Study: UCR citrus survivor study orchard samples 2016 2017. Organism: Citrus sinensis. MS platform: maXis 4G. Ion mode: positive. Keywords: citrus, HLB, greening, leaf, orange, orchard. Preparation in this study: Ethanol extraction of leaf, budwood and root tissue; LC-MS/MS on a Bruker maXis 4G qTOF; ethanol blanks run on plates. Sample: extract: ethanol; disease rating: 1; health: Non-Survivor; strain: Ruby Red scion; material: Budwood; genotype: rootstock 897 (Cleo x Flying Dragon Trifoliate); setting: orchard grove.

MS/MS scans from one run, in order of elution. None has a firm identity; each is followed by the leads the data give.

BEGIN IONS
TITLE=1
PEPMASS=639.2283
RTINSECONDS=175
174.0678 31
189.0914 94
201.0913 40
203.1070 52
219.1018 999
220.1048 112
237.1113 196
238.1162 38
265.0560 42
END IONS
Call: Ion formula probably C30H39O15+. Likely class: Lignan glycosides. Estimated probability 0.84.
Assigned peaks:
- 189.0914: C12H13O2+
- 201.0913: C13H13O2+
- 203.1070: C13H15O2+
- 219.1018: C13H15O3+
- 237.1113: C13H17O4+
- 265.0560: C9H13O9+

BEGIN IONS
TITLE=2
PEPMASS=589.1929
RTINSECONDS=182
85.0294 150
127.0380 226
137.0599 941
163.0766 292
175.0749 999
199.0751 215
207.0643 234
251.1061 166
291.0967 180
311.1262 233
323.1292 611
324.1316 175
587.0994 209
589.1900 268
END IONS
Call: Ion formula probably C29H33O13+. Estimated probability 0.61.
Assigned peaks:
- 127.0380: C6H7O3+
- 137.0599: C8H9O2+
- 175.0749: C11H11O2+
- 199.0751: C13H11O2+
- 207.0643: C11H11O4+
- 251.1061: C17H15O2+
- 589.1900: C29H33O13+ precursor

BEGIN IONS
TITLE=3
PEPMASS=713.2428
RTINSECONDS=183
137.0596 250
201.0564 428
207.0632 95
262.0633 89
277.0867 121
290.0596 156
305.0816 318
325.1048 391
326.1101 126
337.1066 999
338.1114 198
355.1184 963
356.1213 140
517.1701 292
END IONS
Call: Ion formula probably C36H41O15+. Estimated probability 0.51.
Assigned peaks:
- 137.0596: C8H9O2+
- 337.1066: C20H17O5+
- 355.1184: C20H19O6+
- 517.1701: C26H29O11+

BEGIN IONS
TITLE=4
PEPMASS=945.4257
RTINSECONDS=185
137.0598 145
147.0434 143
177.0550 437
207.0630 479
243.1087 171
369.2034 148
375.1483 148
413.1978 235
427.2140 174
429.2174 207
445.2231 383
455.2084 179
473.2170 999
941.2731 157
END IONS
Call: Ion formula probably C52H65O16+. Another ion of the same compound would help confirm this.

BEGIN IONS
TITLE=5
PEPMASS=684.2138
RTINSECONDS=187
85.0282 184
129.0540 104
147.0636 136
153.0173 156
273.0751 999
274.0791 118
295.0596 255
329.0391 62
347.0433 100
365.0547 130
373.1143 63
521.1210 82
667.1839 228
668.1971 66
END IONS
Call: [M+NH4]+ of C30H34O17; a weak lead is 6''-O-Malonylnaringin, CC1OC(OC2C(Oc3cc(O)c4c(c3)OC(c3ccc(O)cc3)CC4=O)OC(COC(=O)CC(=O)O)C(O)C2O)C(O)C(O)C1O or something close to it. Likely class: Flavonoids. Estimated probability 0.57.
Possible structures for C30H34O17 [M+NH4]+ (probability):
- 6''-O-Malonylnaringin, CC1OC(OC2C(Oc3cc(O)c4c(c3)OC(c3ccc(O)cc3)CC4=O)OC(COC(=O)CC(=O)O)C(O)C2O)C(O)C(O)C1O (57%)
- something else (43%)
Assigned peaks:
- 85.0282: C4H5O2+
- 129.0540: C6H9O3+
- 153.0173: C7H5O4+
- 273.0751: C15H13O5+
- 295.0596: C17H11O5+
- 365.0547: C9H17O15+
- 667.1839: C30H35O17+ loss of NH3

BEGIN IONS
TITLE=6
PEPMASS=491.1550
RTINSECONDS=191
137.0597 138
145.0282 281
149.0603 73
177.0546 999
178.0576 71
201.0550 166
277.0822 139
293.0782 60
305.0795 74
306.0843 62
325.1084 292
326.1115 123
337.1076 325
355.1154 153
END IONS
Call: Ion formula probably C24H27O11+. Likely class: Cinnamic acids and derivatives. Estimated probability 0.88.
Assigned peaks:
- 137.0597: C8H9O2+
- 145.0282: C9H5O2+
- 149.0603: C9H9O2+
- 177.0546: C10H9O3+
- 201.0550: C12H9O3+
- 337.1076: C20H17O5+

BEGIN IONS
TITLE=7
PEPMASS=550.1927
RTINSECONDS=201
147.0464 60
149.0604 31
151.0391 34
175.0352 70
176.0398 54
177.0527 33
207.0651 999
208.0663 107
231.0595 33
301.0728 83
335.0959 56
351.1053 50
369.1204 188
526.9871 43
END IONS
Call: C26H32NO12+; most likely C26H28O12 as [M+NH4]+. No structure assigned. A better scan would help confirm this. Estimated probability 0.87.
Possible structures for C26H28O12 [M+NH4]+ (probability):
- COc1cc(C=CC(=O)OCC2OC(OC(=O)C=Cc3ccc(O)cc3)C(O)C(O)C2O)cc(OC)c1O (in silico) (7%)
- COc1cc(C=CC(=O)OCC2OC(Oc3ccccc3C=CC(=O)O)C(O)C(O)C2O)cc(OC)c1O (in silico) (5%)
- something else (88%)
Assigned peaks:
- 207.0651: C11H11O4+
- 335.0959: C13H19O10+
- 369.1204: C20H19NO6+•

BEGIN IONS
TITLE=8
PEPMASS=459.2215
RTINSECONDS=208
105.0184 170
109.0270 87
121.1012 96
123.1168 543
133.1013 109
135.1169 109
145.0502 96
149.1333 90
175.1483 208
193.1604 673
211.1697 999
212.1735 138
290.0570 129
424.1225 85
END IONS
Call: C22H35O10+; most likely C22H34O10 as [M+H]+. No structure assigned. Estimated probability 0.82.
Possible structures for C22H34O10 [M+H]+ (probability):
- CC1=CC(=O)CC(C)(C)C1CCC(C)OC1OC(COC(=O)CC(=O)O)C(O)C(O)C1O (19%)
- CC1=C(CCC(C)OC2OC(COC(=O)CC(=O)O)C(O)C(O)C2O)C(C)(C)CCC1=O (in silico) (3%)
- something else (78%)
Assigned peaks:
- 105.0184: C3H5O4+
- 121.1012: C9H13+
- 123.1168: C9H15+
- 133.1013: C10H13+
- 135.1169: C10H15+
- 145.0502: C6H9O4+
- 175.1483: C13H19+
- 211.1697: C13H23O2+

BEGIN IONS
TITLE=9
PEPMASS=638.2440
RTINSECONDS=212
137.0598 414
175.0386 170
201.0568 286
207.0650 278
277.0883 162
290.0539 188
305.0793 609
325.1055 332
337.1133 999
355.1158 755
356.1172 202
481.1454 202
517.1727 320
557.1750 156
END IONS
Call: The ion is C30H40NO14+.

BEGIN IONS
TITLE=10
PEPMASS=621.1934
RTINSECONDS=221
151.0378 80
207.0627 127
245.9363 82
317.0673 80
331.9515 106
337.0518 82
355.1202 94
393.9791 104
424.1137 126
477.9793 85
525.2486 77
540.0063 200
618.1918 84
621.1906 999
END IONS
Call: Ion formula probably C31H34NaO12+. A better scan would help confirm this.

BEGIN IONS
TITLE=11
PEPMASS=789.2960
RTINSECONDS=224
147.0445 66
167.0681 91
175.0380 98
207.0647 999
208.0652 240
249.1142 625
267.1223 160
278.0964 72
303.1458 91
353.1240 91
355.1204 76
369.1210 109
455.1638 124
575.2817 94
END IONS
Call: C39H49O17+; most likely C39H48O17 as [M+H]+. No structure assigned. Likely class: Lignan glycosides. A better scan would help confirm this. Estimated probability 0.92.
Possible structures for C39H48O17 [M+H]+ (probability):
- COc1cc(C=CC(=O)OCC2OC(OCC3C(CO)Cc4cc(OC)c(O)c(OC)c4C3c3cc(OC)c(O)c(OC)c3)C(O)C(O)C2O)cc(OC)c1O (44%)
- COc1cc(C=CC(=O)OCC2OC(OCC3C(Cc4cc(OC)c(O)c(OC)c4)COC3c3cc(OC)c(O)c(OC)c3)C(O)C(O)C2O)cc(OC)c1O (6%)
- COc1cc(C=CC(=O)OCC2OC(OCC3C(OC)Cc4cc(OC)c(O)c(OC)c4C3c3cc(OC)c(O)c(OC)c3)C(O)C(O)C2O)cc(OC)c1O (5%)
- something else (45%)
Assigned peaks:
- 147.0445: C9H7O2+
- 175.0380: C10H7O3+
- 207.0647: C11H11O4+
- 267.1223: C14H19O5+
- 353.1240: C17H21O8+

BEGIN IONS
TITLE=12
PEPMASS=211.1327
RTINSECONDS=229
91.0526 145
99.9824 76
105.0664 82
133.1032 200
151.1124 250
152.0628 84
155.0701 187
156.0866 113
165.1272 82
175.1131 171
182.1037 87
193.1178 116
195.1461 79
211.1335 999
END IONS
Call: The ion is C12H19O3+.

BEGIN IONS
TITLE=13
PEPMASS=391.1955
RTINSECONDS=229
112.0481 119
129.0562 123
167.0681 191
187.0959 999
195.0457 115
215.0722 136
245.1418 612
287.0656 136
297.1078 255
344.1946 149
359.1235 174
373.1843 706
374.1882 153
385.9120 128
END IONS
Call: Ion formula probably C18H31O9+. Some main peaks are unassigned, so the spectrum may be mixed.

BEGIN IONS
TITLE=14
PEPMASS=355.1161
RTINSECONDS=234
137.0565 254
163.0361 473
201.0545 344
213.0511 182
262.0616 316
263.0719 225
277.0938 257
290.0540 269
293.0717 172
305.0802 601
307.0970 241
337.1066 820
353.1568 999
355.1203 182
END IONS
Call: Ion formula probably C20H19O6+. A better scan would help confirm this.

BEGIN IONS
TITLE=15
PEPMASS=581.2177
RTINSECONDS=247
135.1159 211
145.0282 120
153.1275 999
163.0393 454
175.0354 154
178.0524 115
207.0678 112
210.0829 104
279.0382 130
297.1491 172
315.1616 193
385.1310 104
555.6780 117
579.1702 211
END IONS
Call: Small ions: 153.1275 C10H17O+. Formula: undetermined. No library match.

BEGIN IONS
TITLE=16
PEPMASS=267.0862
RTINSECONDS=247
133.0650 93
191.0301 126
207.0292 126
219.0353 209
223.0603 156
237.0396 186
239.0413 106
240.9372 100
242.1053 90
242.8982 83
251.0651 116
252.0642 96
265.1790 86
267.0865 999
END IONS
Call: Ion formula probably C13H15O6+.

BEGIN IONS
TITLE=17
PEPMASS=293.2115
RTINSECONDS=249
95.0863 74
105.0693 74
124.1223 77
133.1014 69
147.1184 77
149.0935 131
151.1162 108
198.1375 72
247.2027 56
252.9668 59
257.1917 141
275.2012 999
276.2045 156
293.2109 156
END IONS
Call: C18H29O3+; most likely C18H28O3 as [M+H]+. No structure assigned. Estimated probability 0.80.
Assigned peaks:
- 95.0863: C7H11+
- 105.0693: C8H9+
- 133.1014: C10H13+
- 275.2012: C18H27O2+ loss of H2O
- 293.2109: C18H29O3+ precursor

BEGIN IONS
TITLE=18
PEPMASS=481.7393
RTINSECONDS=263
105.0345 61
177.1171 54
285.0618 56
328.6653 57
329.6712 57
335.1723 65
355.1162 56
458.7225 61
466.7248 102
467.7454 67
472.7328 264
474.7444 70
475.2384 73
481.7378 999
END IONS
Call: Formula: undetermined. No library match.

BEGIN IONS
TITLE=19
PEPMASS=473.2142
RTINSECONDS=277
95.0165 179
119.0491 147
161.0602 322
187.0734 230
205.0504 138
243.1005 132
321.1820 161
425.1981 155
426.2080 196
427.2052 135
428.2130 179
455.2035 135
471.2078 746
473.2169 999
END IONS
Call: Ion formula probably C24H34NaO8+.

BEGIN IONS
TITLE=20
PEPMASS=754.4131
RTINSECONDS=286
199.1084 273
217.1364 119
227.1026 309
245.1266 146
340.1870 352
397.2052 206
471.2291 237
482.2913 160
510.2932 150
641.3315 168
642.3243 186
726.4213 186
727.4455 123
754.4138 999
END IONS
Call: Ion formula probably C38H56N7O9+. Estimated probability 0.57.
Possible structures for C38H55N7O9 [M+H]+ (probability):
- CCC(C)C1NC(=O)CNC(=O)C(C(C)CC)NC(=O)C(CCC(=O)O)NC(=O)C2CCCN2C(=O)C2CCCN2C(=O)C(Cc2ccccc2)NC1=O (14%)
- something else (86%)
Assigned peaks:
- 199.1084: C9H15N2O3+
- 227.1026: C10H15N2O4+
- 245.1266: C12H15N5O+•
- 641.3315: C37H45N4O6+
- 642.3243: C31H44N7O8+
- 754.4138: C38H56N7O9+ precursor

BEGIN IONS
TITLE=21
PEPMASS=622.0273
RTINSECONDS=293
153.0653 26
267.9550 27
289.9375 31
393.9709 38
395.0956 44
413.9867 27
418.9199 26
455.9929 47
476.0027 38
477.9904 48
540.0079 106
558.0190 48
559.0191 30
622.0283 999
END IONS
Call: Small ions: 153.0653 C7H9N2O2+. Formula: undetermined. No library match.

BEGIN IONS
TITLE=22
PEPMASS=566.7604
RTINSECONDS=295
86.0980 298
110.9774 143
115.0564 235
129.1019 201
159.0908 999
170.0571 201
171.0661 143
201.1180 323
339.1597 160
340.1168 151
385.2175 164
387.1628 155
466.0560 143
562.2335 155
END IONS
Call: Small ions: 171.0661 C9H7N4+, 129.1019 C6H13N2O+. Formula: undetermined. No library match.

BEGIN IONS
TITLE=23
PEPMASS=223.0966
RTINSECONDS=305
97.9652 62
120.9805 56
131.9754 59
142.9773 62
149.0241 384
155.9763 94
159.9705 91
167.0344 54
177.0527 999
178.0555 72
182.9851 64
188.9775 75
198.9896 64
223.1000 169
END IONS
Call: C12H15O4+; most likely C12H14O4 as [M+H]+. No structure assigned. Some main peaks are unassigned, so the spectrum may be mixed.

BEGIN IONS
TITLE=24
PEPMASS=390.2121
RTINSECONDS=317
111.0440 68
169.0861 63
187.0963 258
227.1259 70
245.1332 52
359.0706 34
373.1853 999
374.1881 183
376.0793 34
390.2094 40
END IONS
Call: Ion formula probably C19H28N5O4+. A better scan would help confirm this. Estimated probability 0.69.
Assigned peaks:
- 111.0440: C6H7O2+
- 169.0861: C9H13O3+
- 187.0963: C9H15O4+
- 373.1853: C19H25N4O4+ loss of NH3
- 390.2094: C19H28N5O4+ precursor

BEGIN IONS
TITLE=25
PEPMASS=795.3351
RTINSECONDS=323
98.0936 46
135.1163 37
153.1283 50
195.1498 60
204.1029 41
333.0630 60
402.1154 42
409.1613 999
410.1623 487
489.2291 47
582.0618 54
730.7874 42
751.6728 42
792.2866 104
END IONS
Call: Ion formula probably C44H52NaO12+. Another ion of the same compound would help confirm this. Estimated probability 0.81.
Assigned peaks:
- 409.1613: C22H26NaO6+
- 489.2291: C21H38NaO11+

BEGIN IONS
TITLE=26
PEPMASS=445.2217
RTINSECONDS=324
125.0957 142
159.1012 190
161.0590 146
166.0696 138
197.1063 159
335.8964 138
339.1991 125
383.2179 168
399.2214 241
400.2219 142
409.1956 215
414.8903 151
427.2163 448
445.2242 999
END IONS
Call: C25H33O7+; most likely C25H32O7 as [M+H]+. No structure assigned.

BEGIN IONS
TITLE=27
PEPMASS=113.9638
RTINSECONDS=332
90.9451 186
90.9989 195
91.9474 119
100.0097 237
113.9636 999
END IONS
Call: Likely inorganic or metal-containing ion. A better scan would help confirm this. Estimated probability 0.76.

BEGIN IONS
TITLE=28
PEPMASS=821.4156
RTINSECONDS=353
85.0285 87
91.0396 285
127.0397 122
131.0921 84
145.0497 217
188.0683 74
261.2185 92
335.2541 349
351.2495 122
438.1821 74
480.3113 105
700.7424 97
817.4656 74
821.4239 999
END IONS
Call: Small ions: 145.0497 C6H9O4+, 85.0285 C4H5O2+. Formula: undetermined. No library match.

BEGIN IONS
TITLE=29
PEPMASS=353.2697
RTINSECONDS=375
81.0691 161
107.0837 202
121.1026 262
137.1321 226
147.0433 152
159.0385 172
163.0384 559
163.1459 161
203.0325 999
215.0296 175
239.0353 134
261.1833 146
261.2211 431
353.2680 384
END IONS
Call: Ion formula probably C21H37O4+. A better scan would help confirm this. Some main peaks are unassigned, so the spectrum may be mixed.
